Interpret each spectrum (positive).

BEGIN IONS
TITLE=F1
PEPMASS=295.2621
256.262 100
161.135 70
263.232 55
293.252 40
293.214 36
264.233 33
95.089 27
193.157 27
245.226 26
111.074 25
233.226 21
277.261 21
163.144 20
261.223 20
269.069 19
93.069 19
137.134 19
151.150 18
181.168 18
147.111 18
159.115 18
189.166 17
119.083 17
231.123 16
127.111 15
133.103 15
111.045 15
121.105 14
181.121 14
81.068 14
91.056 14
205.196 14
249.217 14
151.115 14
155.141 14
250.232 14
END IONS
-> Ion formula probably C19H35O2+. This scan alone may not settle the call. Much of the strong signal is not assigned to this ion. Observed at 7.1 min.

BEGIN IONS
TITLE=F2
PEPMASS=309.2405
309.240 100 C19H33O3+ (precursor)
277.216 80 C18H29O2+ loss of CH4O
307.230 71
179.143 60 C12H19O+ loss of C7H14O2
93.068 20
217.206 15
163.110 14
222.169 12
171.135 11
129.068 11
241.190 10
278.225 10
95.086 10 C7H11+
153.124 10
251.237 10 C17H31O+ loss of C2H2O2
260.218 10
181.160 10 C12H21O+ loss of C7H12O2
119.085 8 C9H11+ loss of C10H22O3
179.180 8 C13H23+ loss of C6H10O3
227.240 8
278.203 8
265.211 8
293.292 7
166.136 7
307.116 7
173.142 7
307.283 7
219.200 7
307.153 7
205.160 6
121.095 6
151.109 6
161.139 5
233.216 5
148.124 5
135.121 5
END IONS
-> Ion formula probably C19H33O3+. Observed at 7.0 min.

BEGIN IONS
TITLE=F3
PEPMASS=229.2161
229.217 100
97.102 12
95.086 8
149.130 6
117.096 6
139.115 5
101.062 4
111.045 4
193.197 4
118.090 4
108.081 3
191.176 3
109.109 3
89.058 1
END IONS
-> Ion formula C14H29O2+; adduct and structure open. May be an in-source fragment. Observed at 6.9 min.

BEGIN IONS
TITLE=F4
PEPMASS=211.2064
211.204 100 C14H27O+ (precursor)
123.115 50
111.117 31 C8H15+ loss of C6H12O
98.107 18
95.086 18 C7H11+ loss of C7H16O
81.070 17 C6H9+ loss of C8H18O
137.133 16 C10H17+ loss of C4H10O
151.095 10
85.064 9 C5H9O+ loss of C9H18
193.194 8 C14H25+ loss of H2O
84.089 7
END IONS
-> Ion C14H27O+, likely [M+H]+ of C14H26O; structure open. Observed at 7.0 min.
Chance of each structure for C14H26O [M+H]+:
- 3,3,5,5,8-pentamethylnona-1,7-dien-4-ol, C=CC(C)(C)C(O)C(C)(C)CC=C(C)C, p=11%
- not listed, p=89%

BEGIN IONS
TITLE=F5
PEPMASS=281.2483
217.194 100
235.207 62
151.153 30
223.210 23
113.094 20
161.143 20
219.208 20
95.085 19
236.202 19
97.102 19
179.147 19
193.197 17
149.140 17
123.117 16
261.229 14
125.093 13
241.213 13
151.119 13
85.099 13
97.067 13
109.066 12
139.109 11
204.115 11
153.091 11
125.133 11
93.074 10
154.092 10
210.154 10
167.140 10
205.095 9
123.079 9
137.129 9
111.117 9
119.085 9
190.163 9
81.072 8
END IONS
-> Tentatively the lipid FA 16:2 ethyl ester (C18H32O2, [M+H]+). Observed at 7.0 min.

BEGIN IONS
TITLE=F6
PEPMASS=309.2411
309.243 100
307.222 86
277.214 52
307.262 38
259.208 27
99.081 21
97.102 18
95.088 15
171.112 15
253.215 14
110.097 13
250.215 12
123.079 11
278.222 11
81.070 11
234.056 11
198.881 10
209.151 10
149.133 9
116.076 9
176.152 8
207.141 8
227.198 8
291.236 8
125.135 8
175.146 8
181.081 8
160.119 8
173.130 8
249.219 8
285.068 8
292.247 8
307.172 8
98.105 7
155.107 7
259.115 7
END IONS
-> Ion formula C19H33O3+; adduct and structure open. This scan alone may not settle the call. Observed at 7.0 min.

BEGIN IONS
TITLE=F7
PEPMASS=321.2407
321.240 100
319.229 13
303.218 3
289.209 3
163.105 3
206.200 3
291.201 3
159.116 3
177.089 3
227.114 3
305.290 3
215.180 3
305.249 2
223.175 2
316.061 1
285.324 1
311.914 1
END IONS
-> Ion formula probably C20H33O3+. This scan alone may not settle the call. Observed at 6.9 min.

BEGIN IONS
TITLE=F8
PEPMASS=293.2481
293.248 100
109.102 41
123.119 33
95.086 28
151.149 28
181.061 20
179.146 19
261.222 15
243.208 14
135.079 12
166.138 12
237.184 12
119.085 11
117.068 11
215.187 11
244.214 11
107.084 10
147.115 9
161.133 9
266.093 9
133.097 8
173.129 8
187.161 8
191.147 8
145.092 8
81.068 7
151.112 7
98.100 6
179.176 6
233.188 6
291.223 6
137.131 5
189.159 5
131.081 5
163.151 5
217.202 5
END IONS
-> Ion formula C19H33O2+; adduct and structure open. Observed at 6.9 min.

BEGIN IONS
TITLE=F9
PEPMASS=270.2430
229.216 100 C14H29O2+ loss of C2H3N
211.207 60 C14H27O+ loss of C2H5NO
230.218 39
109.100 10 C8H13+ loss of C8H19NO2
248.228 8
205.196 8 C15H25+ loss of CH7NO2
111.113 7
127.144 7
247.226 7
225.107 6
151.148 6 C11H19+ loss of C5H13NO2
127.109 6
251.246 6
135.106 4
149.128 4
237.219 4
194.199 4
101.056 3
249.233 3
211.145 2
END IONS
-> Ion formula C16H32NO2+; adduct and structure open. This scan alone may not settle the call. Observed at 7.0 min.

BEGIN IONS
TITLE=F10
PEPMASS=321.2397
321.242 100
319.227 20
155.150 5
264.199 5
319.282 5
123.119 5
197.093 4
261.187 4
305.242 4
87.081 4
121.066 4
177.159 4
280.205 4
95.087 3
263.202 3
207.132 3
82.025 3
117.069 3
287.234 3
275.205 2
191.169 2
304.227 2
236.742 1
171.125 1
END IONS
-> Ion formula C20H33O3+; adduct and structure open. This scan alone may not settle the call. Observed at 6.8 min.

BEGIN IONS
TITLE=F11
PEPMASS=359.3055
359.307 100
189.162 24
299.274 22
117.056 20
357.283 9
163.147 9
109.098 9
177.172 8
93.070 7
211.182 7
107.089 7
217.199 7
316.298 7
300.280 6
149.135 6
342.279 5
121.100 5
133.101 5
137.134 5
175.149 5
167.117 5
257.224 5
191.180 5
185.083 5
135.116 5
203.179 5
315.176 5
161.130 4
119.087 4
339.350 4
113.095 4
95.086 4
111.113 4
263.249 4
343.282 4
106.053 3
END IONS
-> Ion formula probably C23H39N2O+. Observed at 6.9 min.

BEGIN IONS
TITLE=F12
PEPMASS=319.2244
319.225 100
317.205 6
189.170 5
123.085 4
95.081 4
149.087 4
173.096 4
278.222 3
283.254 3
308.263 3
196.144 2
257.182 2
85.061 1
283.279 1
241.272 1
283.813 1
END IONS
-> Ion formula probably C20H31O3+. This scan alone may not settle the call. Observed at 7.0 min.

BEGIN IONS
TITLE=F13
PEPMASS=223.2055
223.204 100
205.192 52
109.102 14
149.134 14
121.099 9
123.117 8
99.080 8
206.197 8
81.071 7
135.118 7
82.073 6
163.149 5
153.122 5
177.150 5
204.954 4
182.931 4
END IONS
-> Ion formula C15H27O+; adduct and structure open. This scan alone may not settle the call. Observed at 6.9 min.

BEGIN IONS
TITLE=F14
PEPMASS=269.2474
237.222 100 C16H29O+ loss of CH4O
229.214 73 C14H29O2+ loss of C3H4
269.247 69 C17H33O2+ (precursor)
219.210 49 C16H27+ loss of CH6O2
121.104 18
125.131 18
137.127 15
247.226 15
247.237 15
238.226 14
193.192 14
153.133 13
129.089 13
252.240 13
109.098 12
107.082 12
149.129 12
97.099 11
220.223 10
234.233 10
211.205 10 C14H27O+ loss of C3H6O
223.208 9
101.059 9 C5H9O2+ loss of C12H24
185.159 9
125.100 8
172.833 8
196.176 8
230.219 8
93.069 7 C7H9+ loss of C10H24O2
147.142 7
97.065 7 C6H9O+ loss of C11H24O
213.184 7 C13H25O2+ loss of C4H8
233.228 7
163.141 7
157.120 7
179.184 6
END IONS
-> Ion formula C17H33O2+; adduct and structure open. Observed at 6.9 min.

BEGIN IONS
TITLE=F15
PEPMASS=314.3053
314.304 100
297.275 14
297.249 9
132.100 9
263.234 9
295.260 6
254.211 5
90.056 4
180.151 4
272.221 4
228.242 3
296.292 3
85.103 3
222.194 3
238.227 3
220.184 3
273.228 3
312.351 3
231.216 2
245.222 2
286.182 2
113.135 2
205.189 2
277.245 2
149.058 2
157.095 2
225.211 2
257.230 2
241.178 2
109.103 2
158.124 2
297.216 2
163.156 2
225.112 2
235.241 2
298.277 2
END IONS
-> Ion formula probably C19H40NO2+. Observed at 7.0 min.

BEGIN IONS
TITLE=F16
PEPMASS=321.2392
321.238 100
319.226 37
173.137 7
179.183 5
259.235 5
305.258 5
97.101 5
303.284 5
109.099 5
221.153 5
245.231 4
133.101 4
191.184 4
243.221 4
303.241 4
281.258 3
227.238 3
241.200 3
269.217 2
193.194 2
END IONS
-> Low-mass fragments fit 97.101 C7H13+. Observed at 6.9 min.

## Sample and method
Source: Homo sapiens
MS platform: maXis
Preparation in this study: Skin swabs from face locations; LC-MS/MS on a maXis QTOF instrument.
Treatment: Colgate facial cleanser
Time: day 14, 0 hours after use
Material: facial skin swab
Dataset: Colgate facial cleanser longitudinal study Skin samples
Keywords: Facial cleanser, skin, temporal
